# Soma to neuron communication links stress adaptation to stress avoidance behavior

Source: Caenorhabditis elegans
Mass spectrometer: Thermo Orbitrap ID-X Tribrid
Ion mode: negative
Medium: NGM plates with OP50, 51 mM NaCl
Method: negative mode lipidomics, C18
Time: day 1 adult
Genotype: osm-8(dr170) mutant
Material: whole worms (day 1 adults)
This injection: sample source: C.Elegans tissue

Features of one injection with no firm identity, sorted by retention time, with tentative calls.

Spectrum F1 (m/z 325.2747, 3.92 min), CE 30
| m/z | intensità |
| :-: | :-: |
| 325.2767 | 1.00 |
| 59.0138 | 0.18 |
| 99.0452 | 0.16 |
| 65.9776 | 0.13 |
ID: Best ion formula, uncertain: C20H37O3-. (p = 0.87) The spectrum may be mixed.
Peaks:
- 59.0138 C2H3O2-
- 99.0452 C5H7O2-
- 325.2767 precursor

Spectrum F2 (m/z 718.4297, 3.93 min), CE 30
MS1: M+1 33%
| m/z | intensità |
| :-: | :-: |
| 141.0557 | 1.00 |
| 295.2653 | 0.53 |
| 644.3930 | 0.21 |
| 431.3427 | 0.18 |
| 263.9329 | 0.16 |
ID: Best ion formula, uncertain: C36H65NO11P-. (p = 0.54).
Peaks:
- 141.0557 C7H9O3-
- 644.3930 C33H59NO9P- (loss of C3H6O2)

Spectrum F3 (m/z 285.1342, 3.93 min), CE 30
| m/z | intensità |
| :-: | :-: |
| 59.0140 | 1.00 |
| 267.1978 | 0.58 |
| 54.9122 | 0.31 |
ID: Best ion formula, uncertain: C14H21O6-. (p = 0.73) The spectrum may be mixed.
Peaks:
- 59.0140 C2H3O2-

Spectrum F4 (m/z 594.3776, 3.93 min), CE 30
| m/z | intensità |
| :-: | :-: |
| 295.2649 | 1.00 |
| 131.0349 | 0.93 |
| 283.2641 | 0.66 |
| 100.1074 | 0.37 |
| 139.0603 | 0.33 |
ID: A weak lead: LPC 19:1, C27H54NO7P, [M+CH3COO]-. A better scan would help confirm this. (p = 0.54) The spectrum may be mixed.
Peaks:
- 131.0349 C5H7O4-
- 139.0603 C4H11O5-
- 283.2641 C18H35O2-
- 295.2649 C19H35O2-

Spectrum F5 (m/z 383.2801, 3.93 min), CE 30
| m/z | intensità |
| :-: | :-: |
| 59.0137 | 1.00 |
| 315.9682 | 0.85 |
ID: Best ion formula, uncertain: C22H39O5-. A better scan would help confirm this. (p = 0.82) The spectrum may be mixed.
Peaks:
- 59.0137 C2H3O2-

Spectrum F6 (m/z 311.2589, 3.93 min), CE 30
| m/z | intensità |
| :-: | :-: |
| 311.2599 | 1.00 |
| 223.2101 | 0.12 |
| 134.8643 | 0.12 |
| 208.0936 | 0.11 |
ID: Best ion formula, uncertain: C19H35O3-. The spectrum may be mixed.

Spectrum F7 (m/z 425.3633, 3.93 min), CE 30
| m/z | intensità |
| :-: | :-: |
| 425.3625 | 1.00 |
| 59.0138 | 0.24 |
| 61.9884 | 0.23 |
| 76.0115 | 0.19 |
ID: Best ion formula, uncertain: C26H49O4-. The spectrum may be mixed.

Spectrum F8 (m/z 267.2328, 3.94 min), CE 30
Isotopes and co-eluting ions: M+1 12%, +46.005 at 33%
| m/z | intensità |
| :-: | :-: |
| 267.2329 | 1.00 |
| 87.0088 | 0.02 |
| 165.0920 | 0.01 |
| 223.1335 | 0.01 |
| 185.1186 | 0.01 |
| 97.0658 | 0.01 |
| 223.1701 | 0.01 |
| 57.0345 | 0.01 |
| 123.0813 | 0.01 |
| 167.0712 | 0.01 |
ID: Ion formula C17H31O2-; adduct and structure open.

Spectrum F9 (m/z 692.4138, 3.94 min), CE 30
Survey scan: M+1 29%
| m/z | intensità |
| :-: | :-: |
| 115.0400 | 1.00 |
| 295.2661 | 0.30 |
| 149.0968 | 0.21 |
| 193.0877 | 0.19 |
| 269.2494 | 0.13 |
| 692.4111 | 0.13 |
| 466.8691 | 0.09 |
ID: No annotation.

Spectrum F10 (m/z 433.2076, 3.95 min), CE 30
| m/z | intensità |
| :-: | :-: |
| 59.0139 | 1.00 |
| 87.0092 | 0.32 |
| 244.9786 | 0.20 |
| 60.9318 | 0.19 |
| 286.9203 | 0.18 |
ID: Best ion formula, uncertain: C20H33O10-. (p = 0.75) The spectrum may be mixed.
Peaks:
- 59.0139 C2H3O2-
- 87.0092 C3H3O3-

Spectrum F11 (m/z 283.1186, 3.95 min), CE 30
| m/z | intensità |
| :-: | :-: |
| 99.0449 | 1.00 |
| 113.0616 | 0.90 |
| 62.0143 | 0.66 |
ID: Ion formula C14H19O6-; adduct and structure open. A better scan would help confirm this. (p = 0.95) The spectrum may be mixed.
Peaks:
- 99.0449 C5H7O2- (loss of C9H12O4)
- 113.0616 C6H9O2- (loss of C8H10O4)

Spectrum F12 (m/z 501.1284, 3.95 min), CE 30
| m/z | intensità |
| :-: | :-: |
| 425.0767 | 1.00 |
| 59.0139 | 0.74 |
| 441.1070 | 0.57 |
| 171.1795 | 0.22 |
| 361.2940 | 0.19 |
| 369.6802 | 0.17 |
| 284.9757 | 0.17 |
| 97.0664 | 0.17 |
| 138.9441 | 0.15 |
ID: Losses from the precursor: C2H4O2 to 441.1070. The spectrum may be mixed.

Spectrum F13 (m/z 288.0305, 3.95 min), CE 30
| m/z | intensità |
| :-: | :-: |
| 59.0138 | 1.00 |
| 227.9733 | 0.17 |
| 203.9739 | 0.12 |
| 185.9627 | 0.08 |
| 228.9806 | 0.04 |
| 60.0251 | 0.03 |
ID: Ranked ion formulas (unconfirmed): C11H12Cl2N3O2- 0.32. The spectrum may be mixed.

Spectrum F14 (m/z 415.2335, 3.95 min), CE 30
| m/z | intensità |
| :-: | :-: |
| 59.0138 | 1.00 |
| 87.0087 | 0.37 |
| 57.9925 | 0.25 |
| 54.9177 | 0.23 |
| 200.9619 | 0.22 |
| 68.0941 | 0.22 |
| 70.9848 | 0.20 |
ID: Best ion formula, uncertain: C21H35O8-. (p = 0.65) The spectrum may be mixed.
Peaks:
- 59.0138 C2H3O2-
- 87.0087 C3H3O3-

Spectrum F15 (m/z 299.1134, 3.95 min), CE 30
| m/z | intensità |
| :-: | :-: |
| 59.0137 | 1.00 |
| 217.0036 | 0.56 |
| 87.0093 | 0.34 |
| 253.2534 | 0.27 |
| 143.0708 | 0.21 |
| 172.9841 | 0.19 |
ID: Best ion formula, uncertain: C14H19O7-. A better scan would help confirm this. (p = 0.87) The spectrum may be mixed.
Peaks:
- 59.0137 C2H3O2-
- 87.0093 C3H3O3-
- 143.0708 C7H11O3- (loss of C7H8O4)

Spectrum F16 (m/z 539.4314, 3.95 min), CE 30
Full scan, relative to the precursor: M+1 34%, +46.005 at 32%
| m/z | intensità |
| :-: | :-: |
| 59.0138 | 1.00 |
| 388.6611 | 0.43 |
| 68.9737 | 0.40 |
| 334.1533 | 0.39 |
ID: Best ion formula, uncertain: C32H59O6-.

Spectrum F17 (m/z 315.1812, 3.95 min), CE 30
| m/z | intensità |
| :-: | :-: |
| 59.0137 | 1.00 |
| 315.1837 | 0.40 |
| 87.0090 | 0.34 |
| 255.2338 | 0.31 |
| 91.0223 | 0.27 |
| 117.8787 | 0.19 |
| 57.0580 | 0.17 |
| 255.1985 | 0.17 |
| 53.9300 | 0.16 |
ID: Ion formula C16H27O6-; adduct and structure open. A better scan would help confirm this. (p = 0.97) The spectrum may be mixed.
Peaks:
- 59.0137 C2H3O2-
- 87.0090 C3H3O3-
- 315.1837 precursor

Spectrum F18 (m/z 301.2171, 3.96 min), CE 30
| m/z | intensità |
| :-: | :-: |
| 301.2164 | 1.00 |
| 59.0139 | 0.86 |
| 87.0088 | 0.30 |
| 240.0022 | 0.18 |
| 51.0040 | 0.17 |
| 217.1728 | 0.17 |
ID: Likely formula C20H30O2 ([M-H]-, ion C20H29O2-). (p = 0.76) The spectrum may be mixed.
Peaks:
- 59.0139 C2H3O2-
- 301.2164 precursor

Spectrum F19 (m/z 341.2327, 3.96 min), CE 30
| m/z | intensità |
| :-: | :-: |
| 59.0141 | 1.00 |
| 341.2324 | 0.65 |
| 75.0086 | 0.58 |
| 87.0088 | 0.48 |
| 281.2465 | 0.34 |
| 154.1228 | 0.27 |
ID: Best ion formula, uncertain: C19H33O5-. (p = 0.89) The spectrum may be mixed.
Peaks:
- 59.0141 C2H3O2-
- 75.0086 C2H3O3-
- 87.0088 C3H3O3-
- 341.2324 precursor

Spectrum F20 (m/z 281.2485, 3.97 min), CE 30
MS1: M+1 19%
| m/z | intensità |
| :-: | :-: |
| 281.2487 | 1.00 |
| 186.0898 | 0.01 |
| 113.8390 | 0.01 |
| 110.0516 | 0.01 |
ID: Best ion formula, uncertain: C18H33O2-. May be an in-source fragment.

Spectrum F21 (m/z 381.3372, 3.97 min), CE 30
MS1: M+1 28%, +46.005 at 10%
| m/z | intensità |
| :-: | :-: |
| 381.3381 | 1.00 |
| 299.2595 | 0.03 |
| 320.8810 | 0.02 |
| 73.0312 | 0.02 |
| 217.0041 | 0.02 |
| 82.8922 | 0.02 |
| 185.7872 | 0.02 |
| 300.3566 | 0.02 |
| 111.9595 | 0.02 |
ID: Best ion formula, uncertain: C24H45O3-.

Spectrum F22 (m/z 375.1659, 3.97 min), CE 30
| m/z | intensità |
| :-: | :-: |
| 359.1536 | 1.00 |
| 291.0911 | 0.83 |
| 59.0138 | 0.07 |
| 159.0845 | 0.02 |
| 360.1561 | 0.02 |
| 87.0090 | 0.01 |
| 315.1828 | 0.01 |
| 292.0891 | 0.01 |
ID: Best ion formula, uncertain: C17H27O9-. A better scan would help confirm this. Some main peaks are unassigned, so the spectrum may be mixed. The spectrum may be mixed.

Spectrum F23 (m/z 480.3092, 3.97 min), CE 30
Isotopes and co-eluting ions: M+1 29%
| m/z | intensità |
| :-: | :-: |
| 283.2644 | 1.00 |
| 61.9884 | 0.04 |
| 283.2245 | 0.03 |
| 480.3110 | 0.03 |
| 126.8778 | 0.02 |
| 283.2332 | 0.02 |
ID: A weak lead: LPE 18:0, C23H48NO7P, [M-H]-. (p = 0.59).
Peaks:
- 283.2644 C18H35O2- (loss of C5H12NO5P)
- 480.3110 precursor

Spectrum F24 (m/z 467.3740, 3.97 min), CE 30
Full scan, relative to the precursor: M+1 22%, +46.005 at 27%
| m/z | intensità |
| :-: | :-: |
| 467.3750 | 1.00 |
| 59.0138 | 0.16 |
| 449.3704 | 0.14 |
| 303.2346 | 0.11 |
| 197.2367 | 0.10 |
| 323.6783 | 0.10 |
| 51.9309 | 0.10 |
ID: Best ion formula, uncertain: C28H51O5-. A better scan would help confirm this.

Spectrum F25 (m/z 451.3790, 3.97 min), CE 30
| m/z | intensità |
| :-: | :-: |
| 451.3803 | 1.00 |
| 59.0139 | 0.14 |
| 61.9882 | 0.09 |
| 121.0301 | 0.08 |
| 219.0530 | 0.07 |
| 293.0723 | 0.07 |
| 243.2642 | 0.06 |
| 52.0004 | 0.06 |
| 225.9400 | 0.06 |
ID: Best ion formula, uncertain: C28H51O4-. The spectrum may be mixed.

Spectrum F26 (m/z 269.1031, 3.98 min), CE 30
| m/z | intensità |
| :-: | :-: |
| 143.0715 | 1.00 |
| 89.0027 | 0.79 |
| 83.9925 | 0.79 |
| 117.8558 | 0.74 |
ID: Best ion formula, uncertain: C13H17O6-. (p = 0.64) The spectrum may be mixed.
Peaks:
- 143.0715 C7H11O3- (loss of C6H6O3)

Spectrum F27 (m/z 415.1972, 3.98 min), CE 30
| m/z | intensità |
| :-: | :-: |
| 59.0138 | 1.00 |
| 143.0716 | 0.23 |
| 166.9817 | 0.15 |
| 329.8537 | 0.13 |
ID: Ion formula C20H31O9-; adduct and structure open. A better scan would help confirm this. (p = 0.96) The spectrum may be mixed.
Peaks:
- 59.0138 C2H3O2-
- 143.0716 C7H11O3-

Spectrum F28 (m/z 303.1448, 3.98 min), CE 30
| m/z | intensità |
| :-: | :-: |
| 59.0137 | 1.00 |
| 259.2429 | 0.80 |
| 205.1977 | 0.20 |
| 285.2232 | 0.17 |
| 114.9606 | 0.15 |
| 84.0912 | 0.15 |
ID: Best ion formula, uncertain: C14H23O7-. A better scan would help confirm this. The spectrum may be mixed.

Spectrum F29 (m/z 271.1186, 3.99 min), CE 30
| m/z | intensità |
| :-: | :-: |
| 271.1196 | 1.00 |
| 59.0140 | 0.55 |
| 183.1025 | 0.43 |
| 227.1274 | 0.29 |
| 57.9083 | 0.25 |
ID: Best ion formula, uncertain: C13H19O6-. (p = 0.89) The spectrum may be mixed.
Peaks:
- 59.0140 C2H3O2-
- 183.1025 C10H15O3- (loss of C3H4O3)
- 271.1196 precursor

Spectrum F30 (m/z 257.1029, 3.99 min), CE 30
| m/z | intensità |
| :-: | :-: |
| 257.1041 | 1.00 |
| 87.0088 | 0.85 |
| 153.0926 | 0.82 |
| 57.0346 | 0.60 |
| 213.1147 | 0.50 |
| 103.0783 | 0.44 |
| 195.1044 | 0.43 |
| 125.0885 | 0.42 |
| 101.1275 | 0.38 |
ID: Best ion formula, uncertain: C12H17O6-. (p = 0.80) The spectrum may be mixed.
Ranked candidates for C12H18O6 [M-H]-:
- 0.10 CC1CC2OC2CC1CC(O)(CC(=O)O)C(=O)O
- 0.07 2,7-diacetyloctanedioic acid, CC(=O)C(CCCCC(C(C)=O)C(=O)O)C(=O)O
- 0.83 not listed
Peaks:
- 57.0346 C3H5O-
- 87.0088 C3H3O3- (loss of C9H14O3)
- 153.0926 C9H13O2- (loss of C3H4O4)
- 257.1041 precursor

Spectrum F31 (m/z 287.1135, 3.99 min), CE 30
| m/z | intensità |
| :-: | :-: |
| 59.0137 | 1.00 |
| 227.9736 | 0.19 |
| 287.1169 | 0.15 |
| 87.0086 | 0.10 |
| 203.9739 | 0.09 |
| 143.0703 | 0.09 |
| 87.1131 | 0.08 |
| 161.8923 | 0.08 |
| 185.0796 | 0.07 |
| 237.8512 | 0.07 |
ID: Ion formula C13H19O7-; adduct and structure open. A better scan would help confirm this. (p = 0.92) The spectrum may be mixed.
Peaks:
- 59.0137 C2H3O2-
- 87.0086 C3H3O3-
- 287.1169 precursor

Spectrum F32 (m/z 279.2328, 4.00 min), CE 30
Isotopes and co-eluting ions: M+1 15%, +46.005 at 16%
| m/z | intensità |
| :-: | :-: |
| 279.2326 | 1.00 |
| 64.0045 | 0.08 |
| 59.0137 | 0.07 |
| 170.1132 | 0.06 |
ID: Ion formula C18H31O2-; adduct and structure open. This ion alone may not settle the call.

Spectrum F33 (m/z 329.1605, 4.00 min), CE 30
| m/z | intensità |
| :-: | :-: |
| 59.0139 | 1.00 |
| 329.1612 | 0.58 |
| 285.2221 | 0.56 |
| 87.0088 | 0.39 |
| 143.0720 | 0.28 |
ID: Best ion formula, uncertain: C16H25O7-. A better scan would help confirm this. (p = 0.83) The spectrum may be mixed.
Peaks:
- 59.0139 C2H3O2-
- 87.0088 C3H3O3-
- 143.0720 C7H11O3- (loss of C9H14O4)
- 329.1612 precursor

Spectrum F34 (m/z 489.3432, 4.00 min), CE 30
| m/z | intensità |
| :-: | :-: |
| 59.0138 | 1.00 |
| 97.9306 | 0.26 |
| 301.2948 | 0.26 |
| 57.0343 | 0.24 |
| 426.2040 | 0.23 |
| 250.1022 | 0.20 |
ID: Best ion formula, uncertain: C26H49O8-. A better scan would help confirm this. (p = 0.78) The spectrum may be mixed.
Peaks:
- 57.0343 C3H5O-
- 59.0138 C2H3O2-
